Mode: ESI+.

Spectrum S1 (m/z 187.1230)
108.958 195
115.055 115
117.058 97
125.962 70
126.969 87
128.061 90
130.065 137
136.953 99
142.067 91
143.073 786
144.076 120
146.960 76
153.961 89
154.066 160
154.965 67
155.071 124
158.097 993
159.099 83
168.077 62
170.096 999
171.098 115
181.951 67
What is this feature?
Tentatively Tetrahydroharman, CC1NCCc2c1[nH]c1ccccc21 (C12H14N2, [M+H]+). It comes off at 298 s.
Fragment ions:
- 170.096 C12H12N+ (loss of NH3)
- 158.097 C11H12N+ (loss of CH3N)
- 143.073 C10H9N+•
- 130.065 C9H8N+ (loss of C3H7N)
- 115.055 C9H7+ (loss of C3H8N2)
Chance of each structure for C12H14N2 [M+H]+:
- Tetrahydroharman, CC1NCCc2c1[nH]c1ccccc21, p=59%
- 1-methyl-2,3,4,5-tetrahydro-1H-pyrido[4,3-b]indole, CC1NCCc2[nH]c3ccccc3c21, p=6%
- other, p=35%

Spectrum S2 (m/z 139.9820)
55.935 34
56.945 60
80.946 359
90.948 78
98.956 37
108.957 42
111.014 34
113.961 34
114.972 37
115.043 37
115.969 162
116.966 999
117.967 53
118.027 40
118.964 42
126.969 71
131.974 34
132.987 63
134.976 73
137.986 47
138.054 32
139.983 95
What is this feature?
Reads as inorganic or metal-containing ion. It comes off at 305 s.

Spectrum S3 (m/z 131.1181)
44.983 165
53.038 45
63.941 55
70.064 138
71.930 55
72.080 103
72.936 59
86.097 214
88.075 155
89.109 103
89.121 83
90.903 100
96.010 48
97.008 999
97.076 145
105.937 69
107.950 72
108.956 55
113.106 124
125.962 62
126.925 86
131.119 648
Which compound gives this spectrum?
Losses from the precursor: CH3NO to 86.097. Low-mass fragments fit 88.075 C4H10NO+, 86.097 C5H12N+, 72.080 C4H10N+. Possible markers: 86.097 (leucine or isoleucine immonium). It comes off at 301 s.

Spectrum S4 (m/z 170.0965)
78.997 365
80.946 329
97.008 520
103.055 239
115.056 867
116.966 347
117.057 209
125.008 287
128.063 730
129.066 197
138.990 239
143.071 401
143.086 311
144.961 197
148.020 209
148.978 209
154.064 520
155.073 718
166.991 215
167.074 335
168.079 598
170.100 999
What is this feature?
Losses from the precursor: HCN to 143.086. Low-mass fragments fit 143.086 C11H11+, 103.055 C8H7+. It comes off at 305 s.

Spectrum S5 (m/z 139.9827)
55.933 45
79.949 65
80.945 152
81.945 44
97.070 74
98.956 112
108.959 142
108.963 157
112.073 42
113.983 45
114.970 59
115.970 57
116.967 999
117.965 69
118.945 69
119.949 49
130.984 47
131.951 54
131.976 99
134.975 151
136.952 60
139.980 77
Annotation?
Reads as inorganic or metal-containing ion. It comes off at 306 s.

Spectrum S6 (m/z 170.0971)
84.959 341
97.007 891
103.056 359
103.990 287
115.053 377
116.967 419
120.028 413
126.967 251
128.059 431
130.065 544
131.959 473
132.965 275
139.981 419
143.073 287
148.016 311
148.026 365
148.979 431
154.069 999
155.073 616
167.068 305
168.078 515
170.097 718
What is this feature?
Ion formula probably C12H12N+. A better scan would help confirm this. Some main peaks are unassigned, so the spectrum may be mixed. It comes off at 304 s.

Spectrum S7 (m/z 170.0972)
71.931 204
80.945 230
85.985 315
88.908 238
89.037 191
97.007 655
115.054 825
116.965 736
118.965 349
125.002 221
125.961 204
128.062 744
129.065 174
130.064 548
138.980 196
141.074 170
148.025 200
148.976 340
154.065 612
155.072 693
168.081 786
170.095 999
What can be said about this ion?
Low-mass fragments fit 115.054 C9H7+. It comes off at 306 s.

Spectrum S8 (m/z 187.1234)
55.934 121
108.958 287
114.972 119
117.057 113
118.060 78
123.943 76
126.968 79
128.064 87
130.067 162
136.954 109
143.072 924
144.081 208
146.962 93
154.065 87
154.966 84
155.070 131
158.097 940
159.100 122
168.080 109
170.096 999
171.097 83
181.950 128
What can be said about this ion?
Tentatively Tetrahydroharman, CC1NCCc2c1[nH]c1ccccc21 (C12H14N2, [M+H]+). It comes off at 297 s.
Fragment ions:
- 170.096 C12H12N+ (loss of NH3)
- 158.097 C11H12N+ (loss of CH3N)
- 144.081 C10H10N+ (loss of C2H5N)
- 143.072 C10H9N+•
- 117.057 C8H7N+•
Chance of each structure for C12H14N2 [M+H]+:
- Tetrahydroharman, CC1NCCc2c1[nH]c1ccccc21, p=58%
- 1-methyl-2,3,4,5-tetrahydro-1H-pyrido[4,3-b]indole, CC1NCCc2[nH]c3ccccc3c21, p=6%
- other, p=36%

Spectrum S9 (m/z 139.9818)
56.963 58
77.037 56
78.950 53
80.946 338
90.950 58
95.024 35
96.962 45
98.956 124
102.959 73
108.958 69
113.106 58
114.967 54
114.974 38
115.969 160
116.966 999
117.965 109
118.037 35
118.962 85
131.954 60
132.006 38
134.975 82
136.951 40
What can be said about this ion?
Reads as inorganic or metal-containing ion. It comes off at 306 s.

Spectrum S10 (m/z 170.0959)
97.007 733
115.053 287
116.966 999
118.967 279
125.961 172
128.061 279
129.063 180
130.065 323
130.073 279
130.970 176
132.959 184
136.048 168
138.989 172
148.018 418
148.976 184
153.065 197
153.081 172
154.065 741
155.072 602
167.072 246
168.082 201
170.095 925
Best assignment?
Low-mass fragments fit 130.065 C9H8N+. Possible markers: 130.065 (indole methylene). It comes off at 302 s.

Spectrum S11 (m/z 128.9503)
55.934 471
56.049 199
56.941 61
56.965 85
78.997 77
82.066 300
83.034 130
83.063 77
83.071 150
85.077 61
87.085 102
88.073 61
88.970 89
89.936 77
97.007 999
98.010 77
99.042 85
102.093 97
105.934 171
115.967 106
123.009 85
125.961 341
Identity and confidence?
Ion formula probably C2H3Cl2O2+. Some main peaks are unassigned, so the spectrum may be mixed. It comes off at 303 s.

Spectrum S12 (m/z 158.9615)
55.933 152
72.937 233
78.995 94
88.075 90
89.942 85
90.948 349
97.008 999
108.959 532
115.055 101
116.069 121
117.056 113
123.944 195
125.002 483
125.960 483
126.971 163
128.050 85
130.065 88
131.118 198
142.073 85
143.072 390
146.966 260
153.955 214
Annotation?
Reads as inorganic or metal-containing ion. It comes off at 296 s.

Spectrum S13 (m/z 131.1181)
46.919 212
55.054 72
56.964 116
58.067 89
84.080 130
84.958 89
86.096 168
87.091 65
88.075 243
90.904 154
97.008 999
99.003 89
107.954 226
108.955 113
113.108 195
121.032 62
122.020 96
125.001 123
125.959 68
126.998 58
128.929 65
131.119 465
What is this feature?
Ion formula probably C6H15N2O+. Some main peaks are unassigned, so the spectrum may be mixed. It comes off at 307 s.

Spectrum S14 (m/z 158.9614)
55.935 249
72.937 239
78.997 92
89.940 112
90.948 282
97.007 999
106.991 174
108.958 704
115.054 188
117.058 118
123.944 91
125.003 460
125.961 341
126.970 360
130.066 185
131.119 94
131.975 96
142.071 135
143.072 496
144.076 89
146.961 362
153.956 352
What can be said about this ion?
Reads as inorganic or metal-containing ion. A better scan would help confirm this. It comes off at 299 s.

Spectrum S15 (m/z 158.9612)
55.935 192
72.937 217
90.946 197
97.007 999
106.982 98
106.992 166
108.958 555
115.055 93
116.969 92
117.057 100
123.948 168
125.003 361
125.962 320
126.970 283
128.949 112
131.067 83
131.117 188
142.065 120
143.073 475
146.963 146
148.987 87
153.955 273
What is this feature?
Reads as inorganic or metal-containing ion. A better scan would help confirm this. It comes off at 298 s.

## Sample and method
Sample origin: Dictyotales
Mass spectrometer: UHPLC-ESI-MS qTof
Preparation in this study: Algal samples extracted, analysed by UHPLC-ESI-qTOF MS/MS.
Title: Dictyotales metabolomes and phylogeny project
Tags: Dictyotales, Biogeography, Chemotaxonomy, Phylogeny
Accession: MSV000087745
